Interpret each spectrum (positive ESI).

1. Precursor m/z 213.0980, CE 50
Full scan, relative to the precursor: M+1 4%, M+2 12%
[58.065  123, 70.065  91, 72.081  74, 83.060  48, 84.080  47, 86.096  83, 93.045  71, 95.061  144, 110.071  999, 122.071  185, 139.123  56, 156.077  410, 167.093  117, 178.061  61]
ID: Likely Gly-his, NCC(=O)NC(Cc1cnc[nH]1)C(=O)O or a close isomer (C8H12N4O3, [M+H]+). tR 13.7 min.
Ranked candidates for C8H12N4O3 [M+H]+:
Gly-his, NCC(=O)NC(Cc1cnc[nH]1)C(=O)O (0.76)
not listed (0.24)
Annotated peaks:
58.065: C3H8N+
70.065: C4H8N+
72.081: C4H10N+
83.060: C4H7N2+
84.080: C5H10N+
86.096: C5H12N+
93.045: C5H5N2+
95.061: C5H7N2+
110.071: C5H8N3+
122.071: C6H8N3+ (C2H5NO3 lost)
156.077: C6H10N3O2+ (C2H3NO lost)
167.093: C7H11N4O+ (CH2O2 lost)
178.061: C8H8N3O2+ (H2O + NH3 lost)

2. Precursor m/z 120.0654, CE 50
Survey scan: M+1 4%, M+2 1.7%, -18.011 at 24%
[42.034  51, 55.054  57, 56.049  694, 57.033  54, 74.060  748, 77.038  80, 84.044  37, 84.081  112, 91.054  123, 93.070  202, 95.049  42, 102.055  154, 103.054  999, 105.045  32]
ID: The ion is C4H10NO3+. tR 13.7 min.
Annotated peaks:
42.034: C2H4N+ (C2H6O3 lost)
56.049: C3H6N+ (CH2O2 + H2O lost)
57.033: C3H5O+ (CH5NO2 lost)
74.060: C3H8NO+ (CH2O2 lost)
102.055: C4H8NO2+ (H2O lost)

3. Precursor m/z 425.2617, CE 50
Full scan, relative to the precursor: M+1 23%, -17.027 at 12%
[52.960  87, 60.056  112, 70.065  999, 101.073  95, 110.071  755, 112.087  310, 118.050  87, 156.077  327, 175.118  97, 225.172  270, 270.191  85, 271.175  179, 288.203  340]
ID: [M+H]+ of C18H32N8O4; a weak lead is CCC(C)C(NC(=O)C(N)CCCN=C(N)N)C(=O)NC(Cc1cnc[nH]1)C(=O)O or something close to it. Likely class: Polypeptides. tR 13.7 min.
Annotated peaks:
70.065: C4H8N+
110.071: C5H8N3+
112.087: C5H10N3+
118.050: C4H8NO3+
156.077: C6H10N3O2+
175.118: C6H15N4O2+
225.172: C11H21N4O+
270.191: C12H24N5O2+
271.175: C10H21N7O2+•
288.203: C12H26N5O3+

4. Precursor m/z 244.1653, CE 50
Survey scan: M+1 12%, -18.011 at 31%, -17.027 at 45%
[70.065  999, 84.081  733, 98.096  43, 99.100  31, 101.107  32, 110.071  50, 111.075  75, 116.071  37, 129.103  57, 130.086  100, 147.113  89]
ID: [M+H]+ of C11H21N3O3; a weak lead is Lysylproline, NCCCCC(N)C(=O)N1CCCC1C(=O)O or something close to it. tR 13.6 min.
Ranked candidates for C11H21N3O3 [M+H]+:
Lysylproline, NCCCCC(N)C(=O)N1CCCC1C(=O)O (0.17)
prolyllysine, NCCCCC(NC(=O)C1CCCN1)C(=O)O (0.14)
not listed (0.69)
Annotated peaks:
70.065: C4H8N+
84.081: C5H10N+
98.096: C6H12N+
110.071: C5H8N3+
129.103: C6H13N2O+
130.086: C6H12NO2+
147.113: C6H15N2O2+ (C5H7NO lost)

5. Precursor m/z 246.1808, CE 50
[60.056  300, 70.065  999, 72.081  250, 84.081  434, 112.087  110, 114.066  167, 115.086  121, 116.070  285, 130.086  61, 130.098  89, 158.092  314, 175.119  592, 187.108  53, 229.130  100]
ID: Ion C11H24N3O3+, likely [M+H]+ of C11H23N3O3; structure open. The spectrum may be mixed. tR 13.8 min.
Annotated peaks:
70.065: C4H8N+
72.081: C4H10N+
84.081: C5H10N+
112.087: C5H10N3+
114.066: C4H8N3O+
115.086: C5H11N2O+
116.070: C5H10NO2+
130.086: C6H12NO2+
130.098: C5H12N3O+
158.092: C6H12N3O2+ (C5H12O lost)
187.108: C8H15N2O3+ (C3H9N lost)

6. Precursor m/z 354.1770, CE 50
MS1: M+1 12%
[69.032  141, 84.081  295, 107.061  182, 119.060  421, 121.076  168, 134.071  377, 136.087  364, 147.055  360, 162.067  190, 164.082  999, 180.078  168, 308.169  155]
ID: Ion C15H24N5O5+, likely [M+H]+ of C15H23N5O5; structure open. tR 13.7 min.
Annotated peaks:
84.081: C5H10N+
107.061: C6H7N2+
119.060: C7H7N2+
121.076: C7H9N2+
134.071: C7H8N3+
136.087: C7H10N3+
147.055: C8H7N2O+
162.067: C8H8N3O+
164.082: C8H10N3O+
180.078: C10H12O3+•

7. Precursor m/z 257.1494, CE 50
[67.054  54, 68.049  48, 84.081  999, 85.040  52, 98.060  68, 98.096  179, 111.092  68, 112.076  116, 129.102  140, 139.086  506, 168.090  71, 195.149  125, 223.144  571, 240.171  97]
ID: Ion C12H21N2O4+, likely [M+H]+ of C12H20N2O4; structure open. Likely class: Carboxylic acids and derivatives. This scan alone may not settle the call. The spectrum may be mixed. tR 13.6 min.
Ranked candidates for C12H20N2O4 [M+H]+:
CCC(C)C(NC(=O)CN1CCCC1=O)C(=O)O (0.09)
CC(C)CC(NC(=O)C1CCCN1C=O)C(=O)O (in silico) (0.05)
CCC(C)C(NC(=O)C1CCCN1C=O)C(=O)O (in silico) (0.05)
CC(C)CC(NC(=O)CN1CCCC1=O)C(=O)O (0.03)
not listed (0.78)
Annotated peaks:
67.054: C5H7+
68.049: C4H6N+
84.081: C5H10N+
85.040: C3H5N2O+
98.060: C5H8NO+
98.096: C6H12N+
111.092: C6H11N2+
112.076: C6H10NO+
129.102: C6H13N2O+
139.086: C7H11N2O+
195.149: C11H19N2O+ (CH2O3 lost)

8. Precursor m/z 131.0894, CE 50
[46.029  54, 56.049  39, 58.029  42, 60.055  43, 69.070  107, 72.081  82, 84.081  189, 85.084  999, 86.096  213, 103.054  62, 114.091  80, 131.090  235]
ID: The ion is C6H12NO2+. The selected precursor is its M+1 isotope peak. The spectrum may be mixed. tR 13.7 min.

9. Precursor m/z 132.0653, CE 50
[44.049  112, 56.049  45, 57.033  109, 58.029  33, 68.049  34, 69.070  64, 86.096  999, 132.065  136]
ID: The ion is C5H10NO3+. Some main peaks are unassigned, so the spectrum may be mixed. The spectrum may be mixed. tR 13.7 min.

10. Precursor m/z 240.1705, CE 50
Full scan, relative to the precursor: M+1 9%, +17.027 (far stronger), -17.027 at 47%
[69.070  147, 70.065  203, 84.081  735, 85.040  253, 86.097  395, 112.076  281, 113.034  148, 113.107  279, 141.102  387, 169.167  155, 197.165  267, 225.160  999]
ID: Best ion formula, uncertain: C12H22N3O2+. tR 13.7 min.
Annotated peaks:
69.070: C5H9+
70.065: C4H8N+
84.081: C5H10N+
85.040: C3H5N2O+
86.097: C5H12N+
112.076: C6H10NO+
113.034: C4H5N2O2+
113.107: C6H13N2+
141.102: C7H13N2O+ (C5H9NO lost)
197.165: C11H21N2O+ (HNCO lost)

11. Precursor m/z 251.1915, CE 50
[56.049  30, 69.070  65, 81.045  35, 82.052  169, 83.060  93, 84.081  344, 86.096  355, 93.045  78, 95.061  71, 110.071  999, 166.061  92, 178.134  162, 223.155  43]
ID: By mass alone: 86.096 C5H12N+. No formula scored well. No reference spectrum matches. The spectrum may be mixed. tR 13.7 min.

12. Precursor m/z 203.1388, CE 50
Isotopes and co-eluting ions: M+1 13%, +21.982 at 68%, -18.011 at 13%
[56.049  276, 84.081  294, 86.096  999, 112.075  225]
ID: Ion C9H19N2O3+, likely [M+H]+ of C9H18N2O3; structure open. tR 13.7 min.
Annotated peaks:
56.049: C3H6N+
84.081: C5H10N+
86.096: C5H12N+
112.075: C6H10NO+ (C3H9NO2 lost)

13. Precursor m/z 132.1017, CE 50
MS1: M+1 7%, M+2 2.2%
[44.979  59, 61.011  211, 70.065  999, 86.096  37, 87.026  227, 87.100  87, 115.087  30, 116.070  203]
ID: Ion C6H14NO2+, likely [M+H]+ of C6H13NO2; structure open. tR 13.6 min.
Ranked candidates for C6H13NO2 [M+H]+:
Leucine, CC(C)CC(N)C(=O)O (0.11)
Isoleucine, CCC(C)C(N)C(=O)O (0.03)
not listed (0.86)
Annotated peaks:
70.065: C4H8N+ (C2H6O2 lost)
116.070: C5H10NO2+ (CH4 lost)

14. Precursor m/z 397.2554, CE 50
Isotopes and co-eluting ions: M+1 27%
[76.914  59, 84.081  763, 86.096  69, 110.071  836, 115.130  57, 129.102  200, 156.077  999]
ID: [M+H]+ of C18H32N6O4; a weak lead is CC(C)CC(NC(=O)C(N)CCCCN)C(=O)NC(Cc1cnc[nH]1)C(=O)O or something close to it. tR 13.7 min.
Ranked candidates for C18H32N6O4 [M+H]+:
CC(C)CC(NC(=O)C(N)CCCCN)C(=O)NC(Cc1cnc[nH]1)C(=O)O (0.07)
CCC(C)C(NC(=O)C(N)CCCCN)C(=O)NC(Cc1cnc[nH]1)C(=O)O (0.07)
not listed (0.86)
Annotated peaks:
84.081: C5H10N+
86.096: C5H12N+
110.071: C5H8N3+
129.102: C6H13N2O+
156.077: C6H10N3O2+

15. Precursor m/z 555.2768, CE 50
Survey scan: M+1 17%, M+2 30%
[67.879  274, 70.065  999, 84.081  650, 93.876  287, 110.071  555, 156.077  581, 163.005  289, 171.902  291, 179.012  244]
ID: By mass alone: 156.077 C6H10N3O2+, 110.071 C5H8N3+, 84.081 C5H10N+, 70.065 C4H8N+. No formula scored well. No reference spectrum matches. tR 13.7 min.

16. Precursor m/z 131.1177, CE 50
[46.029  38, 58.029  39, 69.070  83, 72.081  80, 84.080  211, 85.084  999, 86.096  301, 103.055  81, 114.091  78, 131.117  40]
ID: The ion is C6H15N2O+. Some main peaks are unassigned, so the spectrum may be mixed. The spectrum may be mixed. tR 13.7 min.

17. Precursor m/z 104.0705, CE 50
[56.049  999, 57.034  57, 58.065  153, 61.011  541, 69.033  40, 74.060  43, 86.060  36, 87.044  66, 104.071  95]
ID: Ion C4H10NO2+, likely [M+H]+ of C4H9NO2; structure open. tR 13.7 min.
Ranked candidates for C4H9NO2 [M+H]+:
(3-aminooxetan-3-yl)methanol, NC1(CO)COC1 (0.11)
not listed (0.89)
Annotated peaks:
56.049: C3H6N+ (CH4O2 lost)
57.034: C3H5O+ (CH5NO lost)
58.065: C3H8N+ (CH2O2 lost)
74.060: C3H8NO+ (CH2O lost)
87.044: C4H7O2+ (NH3 lost)
104.071: C4H10NO2+ precursor

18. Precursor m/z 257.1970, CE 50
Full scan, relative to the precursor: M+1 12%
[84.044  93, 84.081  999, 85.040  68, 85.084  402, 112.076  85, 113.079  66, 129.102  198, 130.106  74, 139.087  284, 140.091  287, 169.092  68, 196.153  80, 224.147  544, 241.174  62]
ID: The ion is C12H25N4O2+. This scan alone may not settle the call. tR 13.7 min.
Annotated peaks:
84.044: C4H6NO+
84.081: C5H10N+
85.040: C3H5N2O+
112.076: C6H10NO+
129.102: C6H13N2O+
139.087: C7H11N2O+

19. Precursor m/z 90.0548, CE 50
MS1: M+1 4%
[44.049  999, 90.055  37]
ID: Tentatively Alanine, CC(N)C(=O)O (C3H7NO2, [M+H]+). tR 13.7 min.
Ranked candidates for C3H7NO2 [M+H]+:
Alanine, CC(N)C(=O)O (0.51)
Sarcosine, CNCC(=O)O (0.13)
not listed (0.36)
Annotated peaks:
44.049: C2H6N+ (CH2O2 lost)
90.055: C3H8NO2+ precursor

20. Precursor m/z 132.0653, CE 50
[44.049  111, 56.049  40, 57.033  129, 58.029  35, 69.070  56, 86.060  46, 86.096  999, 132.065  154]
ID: The ion is C5H10NO3+. Some main peaks are unassigned, so the spectrum may be mixed. The spectrum may be mixed. tR 13.8 min.

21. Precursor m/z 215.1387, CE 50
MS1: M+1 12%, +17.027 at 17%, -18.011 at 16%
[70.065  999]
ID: Likely H-Pro-Val-OH, CC(C)C(NC(=O)C1CCCN1)C(=O)O or a close isomer (C10H18N2O3, [M+H]+). tR 13.8 min.
Ranked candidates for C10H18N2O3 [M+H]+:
H-Pro-Val-OH, CC(C)C(NC(=O)C1CCCN1)C(=O)O (0.78)
not listed (0.22)
Annotated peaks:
70.065: C4H8N+

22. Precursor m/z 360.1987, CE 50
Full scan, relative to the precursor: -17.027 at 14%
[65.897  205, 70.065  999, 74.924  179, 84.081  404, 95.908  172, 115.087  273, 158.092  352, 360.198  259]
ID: Ion C13H26N7O5+, likely [M+H]+ of C13H25N7O5; structure open. This scan alone may not settle the call. tR 13.7 min.
Annotated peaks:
70.065: C4H8N+
84.081: C5H10N+
115.087: C5H11N2O+
158.092: C6H12N3O2+
360.198: C13H26N7O5+ precursor

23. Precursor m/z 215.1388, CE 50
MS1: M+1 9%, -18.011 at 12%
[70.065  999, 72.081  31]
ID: Likely H-Pro-Val-OH, CC(C)C(NC(=O)C1CCCN1)C(=O)O or a close isomer (C10H18N2O3, [M+H]+). Likely class: Carboxylic acids and derivatives. tR 13.7 min.
Ranked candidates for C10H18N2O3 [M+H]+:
H-Pro-Val-OH, CC(C)C(NC(=O)C1CCCN1)C(=O)O (0.77)
not listed (0.23)
Annotated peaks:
70.065: C4H8N+

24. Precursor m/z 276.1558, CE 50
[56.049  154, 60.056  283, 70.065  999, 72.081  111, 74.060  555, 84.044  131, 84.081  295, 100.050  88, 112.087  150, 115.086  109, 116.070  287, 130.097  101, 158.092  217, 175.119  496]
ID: Best ion formula, uncertain: C11H22N3O5+. The spectrum may be mixed. tR 13.6 min.
Annotated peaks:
56.049: C3H6N+
70.065: C4H8N+
72.081: C4H10N+
74.060: C3H8NO+
84.044: C4H6NO+
84.081: C5H10N+
100.050: C3H6N3O+
112.087: C5H10N3+
115.086: C5H11N2O+
116.070: C5H10NO2+
130.097: C5H12N3O+
158.092: C6H12N3O2+

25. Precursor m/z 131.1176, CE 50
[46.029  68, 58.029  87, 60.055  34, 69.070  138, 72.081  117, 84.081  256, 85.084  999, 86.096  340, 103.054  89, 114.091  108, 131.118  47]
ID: The ion is C6H15N2O+. The spectrum may be mixed. tR 13.8 min.

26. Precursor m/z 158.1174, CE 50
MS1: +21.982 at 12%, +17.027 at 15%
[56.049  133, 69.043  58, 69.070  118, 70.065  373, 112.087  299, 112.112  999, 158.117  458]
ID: Ion C8H16NO2+, likely [M+H]+ of C8H15NO2; structure open. tR 13.7 min.
Ranked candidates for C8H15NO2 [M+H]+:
2-(ethenylamino)-4-methylpentanoic acid, C=CNC(CC(C)C)C(=O)O (0.18)
2-methyl-4-(2-methylpropyl)-1,3-oxazolidin-5-one, CC(C)CC1NC(C)OC1=O (0.09)
2-(pentylideneamino)propanoic acid, CCCCC=NC(C)C(=O)O (0.06)
C=CNC(C(=O)O)C(C)CC (in silico) (0.05)
not listed (0.62)
Annotated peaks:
56.049: C3H6N+
69.070: C5H9+ (C3H7NO2 lost)
70.065: C4H8N+ (C4H8O2 lost)
112.112: C7H14N+ (CH2O2 lost)
158.117: C8H16NO2+ precursor

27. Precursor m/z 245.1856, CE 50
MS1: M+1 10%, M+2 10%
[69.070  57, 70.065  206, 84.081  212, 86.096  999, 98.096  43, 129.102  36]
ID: [M+H]+ of C12H24N2O3; a weak lead is H-Leu-Ile-OH, CCC(C)C(NC(=O)C(N)CC(C)C)C(=O)O or something close to it. tR 13.8 min.
Annotated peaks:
69.070: C5H9+
70.065: C4H8N+
84.081: C5H10N+
86.096: C5H12N+
98.096: C6H12N+

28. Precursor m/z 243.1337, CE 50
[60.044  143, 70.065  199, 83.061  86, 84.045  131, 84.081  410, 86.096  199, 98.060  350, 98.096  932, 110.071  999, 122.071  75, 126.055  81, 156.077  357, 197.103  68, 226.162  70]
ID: The ion is C11H19N2O4+. This scan alone may not settle the call. The spectrum may be mixed. tR 13.7 min.
Annotated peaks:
60.044: C2H6NO+
70.065: C4H8N+
83.061: C4H7N2+
84.045: C4H6NO+
84.081: C5H10N+
86.096: C5H12N+
98.060: C5H8NO+
98.096: C6H12N+
126.055: C6H8NO2+

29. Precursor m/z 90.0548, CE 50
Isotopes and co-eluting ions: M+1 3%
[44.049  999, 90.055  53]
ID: Tentatively Alanine, CC(N)C(=O)O (C3H7NO2, [M+H]+). Likely class: Carboxylic acids and derivatives. tR 13.6 min.
Ranked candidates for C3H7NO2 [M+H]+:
Alanine, CC(N)C(=O)O (0.51)
Sarcosine, CNCC(=O)O (0.13)
not listed (0.36)
Annotated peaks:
44.049: C2H6N+ (CH2O2 lost)
90.055: C3H8NO2+ precursor

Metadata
Organism or sample type: Escherichia coli
MS platform: Thermo Orbitrap Exploris 240
This injection: time: 4 h; material: culture supernatant; strain: clinical isolate; dose: 4x MIC
Study: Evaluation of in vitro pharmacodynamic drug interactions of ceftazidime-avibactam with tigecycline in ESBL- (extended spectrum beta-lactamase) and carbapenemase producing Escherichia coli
